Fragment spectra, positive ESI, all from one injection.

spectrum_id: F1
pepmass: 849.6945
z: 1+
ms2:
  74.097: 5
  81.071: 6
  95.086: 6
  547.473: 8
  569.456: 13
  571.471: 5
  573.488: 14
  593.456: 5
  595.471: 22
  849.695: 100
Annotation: Fragment formulas: 595.471 C37H64NaO4+, 569.456 C35H62NaO4+. Ion formula probably C53H94NaO6+. Observed at 18.5 min. Collision energy 27.5.

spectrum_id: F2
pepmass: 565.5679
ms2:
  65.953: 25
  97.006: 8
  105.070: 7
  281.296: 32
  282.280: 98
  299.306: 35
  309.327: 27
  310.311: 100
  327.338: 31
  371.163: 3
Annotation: Fragments: 310.311 C20H40NO+, 282.280 C18H36NO+. Likely N-[2-(hexadecanoylamino)ethyl]octadecanamide, CCCCCCCCCCCCCCCCCC(=O)NCCNC(=O)CCCCCCCCCCCCCCC or a close isomer (C36H72N2O2, [M+H]+). Observed at 18.7 min. Collision energy 27.5.
Possible structures for C36H72N2O2 [M+H]+ (probability): N-[2-(hexadecanoylamino)ethyl]octadecanamide, CCCCCCCCCCCCCCCCCC(=O)NCCNC(=O)CCCCCCCCCCCCCCC, p=72% | none of these, p=28%

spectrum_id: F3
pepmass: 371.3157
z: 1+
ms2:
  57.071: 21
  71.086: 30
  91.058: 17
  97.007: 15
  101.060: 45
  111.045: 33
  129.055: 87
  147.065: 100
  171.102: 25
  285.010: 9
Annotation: Likely Di(2-ethylhexyl) adipate, CCCCC(CC)COC(=O)CCCCC(=O)OCC(CC)CCCC (C22H42O4, [M+H]+). Class: Fatty Acyls. Observed at 18.6 min. Collision energy 27.5.
Possible structures for C22H42O4 [M+H]+ (probability): Di(2-ethylhexyl) adipate, CCCCC(CC)COC(=O)CCCCC(=O)OCC(CC)CCCC, p=85% | none of these, p=15%

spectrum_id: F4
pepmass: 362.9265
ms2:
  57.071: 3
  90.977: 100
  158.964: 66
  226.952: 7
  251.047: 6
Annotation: Likely salt cluster ion: C5H5O10Na6+. Observed at 18.7 min. Collision energy 27.5.

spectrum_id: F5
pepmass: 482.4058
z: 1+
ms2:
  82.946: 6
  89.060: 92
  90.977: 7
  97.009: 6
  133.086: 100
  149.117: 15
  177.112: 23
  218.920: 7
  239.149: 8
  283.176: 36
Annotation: Main product ions: 283.176 C12H27O7+, 239.149 C10H23O6+, 149.117 C7H17O3+. C25H56NO7+; most likely C25H52O7 as [M+NH4]+. No structure assigned. Observed at 18.7 min. Collision energy 27.5.
Possible structures for C25H52O7 [M+NH4]+ (probability): CCCCCCCCCCCCCOCCOCCOCCOCCOCCOCCO, p=27% | CCCCCCCCCCCC(C)OCCOCCOCCOCCOCCOCCO (in silico), p=8% | none of these, p=65%

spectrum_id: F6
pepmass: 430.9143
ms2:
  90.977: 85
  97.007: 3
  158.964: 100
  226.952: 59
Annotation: Likely salt cluster ion: C6H6O12Na7+. Observed at 18.7 min. Collision energy 27.5.

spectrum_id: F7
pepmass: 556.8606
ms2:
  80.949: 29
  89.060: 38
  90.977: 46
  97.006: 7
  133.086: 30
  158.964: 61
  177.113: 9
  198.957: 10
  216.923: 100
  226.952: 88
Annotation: Reads as inorganic or metal-containing ion. Observed at 18.7 min. Collision energy 27.5.

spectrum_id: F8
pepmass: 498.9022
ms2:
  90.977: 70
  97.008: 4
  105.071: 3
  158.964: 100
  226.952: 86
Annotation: Likely salt cluster ion: C7H3O10F6Na6+. Observed at 18.7 min. Collision energy 27.5.

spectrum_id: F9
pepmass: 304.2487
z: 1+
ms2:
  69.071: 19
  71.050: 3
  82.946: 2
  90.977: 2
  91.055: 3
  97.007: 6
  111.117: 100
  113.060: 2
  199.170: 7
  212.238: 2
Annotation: Fragments: 199.170 C12H23O2+, 111.117 C8H15+, 69.071 C5H9+. Likely 2,2,4-Trimethyl-1,3-pentadienol diisobutyrate, CC(C)C(=O)OCC(C)(C)C(OC(=O)C(C)C)C(C)C (C16H30O4, [M+NH4]+). Observed at 18.7 min. Collision energy 27.5.
Possible structures for C16H30O4 [M+NH4]+ (probability): 2,2,4-Trimethyl-1,3-pentadienol diisobutyrate, CC(C)C(=O)OCC(C)(C)C(OC(=O)C(C)C)C(C)C, p=88% | (3-butanoyloxy-2,2,4-trimethylpentyl) butanoate, CCCC(=O)OCC(C)(C)C(OC(=O)CCC)C(C)C, p=4% | none of these, p=8%

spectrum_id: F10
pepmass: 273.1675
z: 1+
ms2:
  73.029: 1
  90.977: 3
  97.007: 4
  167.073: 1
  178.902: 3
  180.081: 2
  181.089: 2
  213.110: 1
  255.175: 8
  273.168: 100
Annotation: Composition C12H26NaO5+; not identified further. Another ion of the same compound would help confirm this. Observed at 18.6 min. Collision energy 27.5.

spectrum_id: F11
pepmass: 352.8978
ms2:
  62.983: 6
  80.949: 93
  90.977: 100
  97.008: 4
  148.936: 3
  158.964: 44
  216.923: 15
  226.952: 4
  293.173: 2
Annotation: Reads as inorganic or metal-containing ion. Observed at 18.6 min. Collision energy 27.5.

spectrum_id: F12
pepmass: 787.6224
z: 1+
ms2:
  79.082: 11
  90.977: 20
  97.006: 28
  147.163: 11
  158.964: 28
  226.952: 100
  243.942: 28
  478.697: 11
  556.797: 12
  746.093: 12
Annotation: Composition C47H88KO6+; not identified further. Another ion of the same compound would help confirm this. Much of the strong signal is not assigned to this ion. Observed at 18.6 min. Collision energy 27.5.

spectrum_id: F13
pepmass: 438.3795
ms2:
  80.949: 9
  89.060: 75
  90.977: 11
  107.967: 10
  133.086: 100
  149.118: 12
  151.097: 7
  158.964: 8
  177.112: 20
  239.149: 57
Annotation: C23H52NO6+; most likely C23H48O6 as [M+NH4]+. No structure assigned. Class: Organooxygen compounds. Observed at 18.6 min. Collision energy 27.5.
Possible structures for C23H48O6 [M+NH4]+ (probability): 2-[2-[2-[2-(2-tridecoxyethoxy)ethoxy]ethoxy]ethoxy]ethanol, CCCCCCCCCCCCCOCCOCCOCCOCCOCCO, p=13% | CCCCCCCCCCCC(C)OCCOCCOCCOCCOCCO (in silico), p=8% | CCCCCCCC(CCCCC)OCCOCCOCCOCCOCCO, p=3% | none of these, p=76%

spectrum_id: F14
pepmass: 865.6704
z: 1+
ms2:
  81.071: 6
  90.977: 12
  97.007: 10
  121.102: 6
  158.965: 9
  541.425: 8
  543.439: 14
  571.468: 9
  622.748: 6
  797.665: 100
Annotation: Composition C53H94KO6+; not identified further. Another ion of the same compound would help confirm this. Observed at 18.6 min. Collision energy 27.5.

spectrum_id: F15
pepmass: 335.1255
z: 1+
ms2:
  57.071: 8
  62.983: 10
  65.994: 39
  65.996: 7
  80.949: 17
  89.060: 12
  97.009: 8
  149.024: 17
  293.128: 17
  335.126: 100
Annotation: Likely Benzyl butyl phthalate, CCCCOC(=O)c1ccccc1C(=O)OCc1ccccc1 or a close isomer (C19H20O4, [M+Na]+). Class: Benzene and substituted derivatives. Another ion of the same compound would help confirm this. Observed at 18.6 min. Collision energy 27.5.

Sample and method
Organism or sample type: Homo sapiens
MS platform: Thermo Q Exactive Orbitrap
Preparation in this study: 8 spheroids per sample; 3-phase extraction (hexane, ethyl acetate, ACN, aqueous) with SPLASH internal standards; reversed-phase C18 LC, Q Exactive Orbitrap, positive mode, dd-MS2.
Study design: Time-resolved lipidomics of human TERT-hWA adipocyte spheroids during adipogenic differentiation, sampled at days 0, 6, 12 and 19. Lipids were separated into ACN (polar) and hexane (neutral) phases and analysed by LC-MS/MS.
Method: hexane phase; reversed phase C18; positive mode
Strain: TERT-hWA
Extract: hexane phase
Material: Adipocyte spheroids
Time: day 19
Treatment: adipogenic differentiation cocktail
Data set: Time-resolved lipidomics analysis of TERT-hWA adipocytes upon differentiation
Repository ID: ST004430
